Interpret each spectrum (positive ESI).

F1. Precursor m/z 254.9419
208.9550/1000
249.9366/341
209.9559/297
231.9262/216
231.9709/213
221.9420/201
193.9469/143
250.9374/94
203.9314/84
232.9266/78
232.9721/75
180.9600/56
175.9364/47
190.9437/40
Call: Likely inorganic or metal-containing ion. Eluted at 0.2 min.

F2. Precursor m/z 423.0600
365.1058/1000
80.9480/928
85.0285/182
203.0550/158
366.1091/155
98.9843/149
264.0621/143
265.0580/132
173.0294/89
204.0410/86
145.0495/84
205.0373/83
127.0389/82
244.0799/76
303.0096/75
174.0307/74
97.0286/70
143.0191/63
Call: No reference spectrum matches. No confident formula. Small ions: 97.0286 C5H5O2+, 85.0285 C4H5O2+. Eluted at 0.3 min.

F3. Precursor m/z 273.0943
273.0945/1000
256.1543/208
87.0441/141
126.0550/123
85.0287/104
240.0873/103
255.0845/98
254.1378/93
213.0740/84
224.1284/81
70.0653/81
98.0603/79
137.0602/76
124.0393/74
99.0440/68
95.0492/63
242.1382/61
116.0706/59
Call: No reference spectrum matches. No confident formula. Neutral losses: H2O to 255.0845, C2H4O2 to 213.0740. Small ions: 116.0706 C5H10NO2+, 98.0603 C5H8NO+, 87.0441 C4H7O2+, 85.0287 C4H5O2+, 70.0653 C4H8N+. Commonly read as 70.0653 (proline immonium), though other structures fit. Eluted at 0.4 min.

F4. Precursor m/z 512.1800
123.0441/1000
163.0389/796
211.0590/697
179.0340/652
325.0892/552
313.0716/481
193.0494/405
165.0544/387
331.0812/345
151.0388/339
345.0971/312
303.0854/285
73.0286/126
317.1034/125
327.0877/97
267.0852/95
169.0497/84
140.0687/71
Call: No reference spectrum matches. No confident formula. Small ions: 73.0286 C3H5O2+. Eluted at 0.5 min.

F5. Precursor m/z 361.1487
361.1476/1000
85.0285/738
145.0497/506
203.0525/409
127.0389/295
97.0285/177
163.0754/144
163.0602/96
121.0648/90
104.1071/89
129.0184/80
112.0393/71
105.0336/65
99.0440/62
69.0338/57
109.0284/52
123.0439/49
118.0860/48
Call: Ion C14H26NaO9+, likely [M+Na]+ of C14H26O9; structure open. Eluted at 0.5 min.
Fragment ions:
  69.0338 C4H5O+
  85.0285 C4H5O2+
  97.0285 C5H5O2+
  99.0440 C5H7O2+
  105.0336 C7H5O+
  109.0284 C6H5O2+
  121.0648 C8H9O+
  123.0439 C7H7O2+
  127.0389 C6H7O3+
  129.0184 C5H5O4+
  145.0497 C6H9O4+
  163.0602 C6H11O5+
  163.0754 C10H11O2+
  203.0525 C6H12NaO6+
  361.1476 precursor

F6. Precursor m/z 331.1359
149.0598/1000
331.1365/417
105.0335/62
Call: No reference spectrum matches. Formula candidates: C13H24NaO8+ 0.35. Eluted at 0.8 min.

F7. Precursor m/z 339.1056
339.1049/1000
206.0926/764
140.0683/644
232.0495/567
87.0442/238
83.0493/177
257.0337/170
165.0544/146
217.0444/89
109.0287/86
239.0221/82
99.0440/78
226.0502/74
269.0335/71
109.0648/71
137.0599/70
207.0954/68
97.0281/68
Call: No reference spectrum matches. No confident formula. Small ions: 109.0287 C6H5O2+, 87.0442 C4H7O2+, 83.0493 C5H7O+. Eluted at 0.8 min.

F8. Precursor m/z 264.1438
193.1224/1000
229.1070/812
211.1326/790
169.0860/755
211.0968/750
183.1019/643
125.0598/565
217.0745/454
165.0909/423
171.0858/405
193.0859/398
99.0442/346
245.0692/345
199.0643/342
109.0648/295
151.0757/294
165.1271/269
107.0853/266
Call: Ion C11H22NO6+, likely [M+NH4]+ of C11H18O6; structure open. A better scan would help confirm this. Eluted at 0.9 min.
Fragment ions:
  99.0442 C5H7O2+
  107.0853 C8H11+
  109.0648 C7H9O+
  125.0598 C7H9O2+
  151.0757 C9H11O2+
  165.0909 C10H13O2+
  169.0860 C9H13O3+
  183.1019 C10H15O3+
  193.0859 C11H13O3+
  211.0968 C11H15O4+
  229.1070 C11H17O5+

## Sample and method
Source: Homo sapiens
Mass spectrometer: Q Exactive
Method: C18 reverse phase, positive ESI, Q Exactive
Extract: ethanol-water (9:1)
Time: day 1
Material: oral cavity swab
Repository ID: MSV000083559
